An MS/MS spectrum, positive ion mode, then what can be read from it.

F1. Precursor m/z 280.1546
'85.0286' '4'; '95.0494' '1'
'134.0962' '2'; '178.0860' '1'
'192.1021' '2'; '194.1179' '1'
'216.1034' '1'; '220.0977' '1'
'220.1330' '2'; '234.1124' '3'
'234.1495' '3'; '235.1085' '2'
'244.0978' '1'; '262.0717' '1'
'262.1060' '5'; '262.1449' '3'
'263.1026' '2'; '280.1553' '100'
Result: Ion formula C15H22NO4+; adduct and structure open. (p = 0.91). tR 1.6 min.
Assigned peaks: 85.0286 C4H5O2+ | 95.0494 C6H7O+ | 134.0962 C9H12N+ | 178.0860 C10H12NO2+ | 192.1021 C11H14NO2+ | 194.1179 C11H16NO2+ | 220.0977 C12H14NO3+ | 220.1330 C13H18NO2+ | 234.1124 C13H16NO3+ | 234.1495 C14H20NO2+ | 262.1449 C15H20NO3+ | 280.1553 precursor

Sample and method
Source given for the study: environmental samples
MS platform: Q Exactive
Study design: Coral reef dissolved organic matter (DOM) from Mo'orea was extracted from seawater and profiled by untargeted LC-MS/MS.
Setting: coral reef, Mo'orea
Method: Q Exactive LC-MS/MS, PPL extract
Material: seawater DOM (PPL extract)
Data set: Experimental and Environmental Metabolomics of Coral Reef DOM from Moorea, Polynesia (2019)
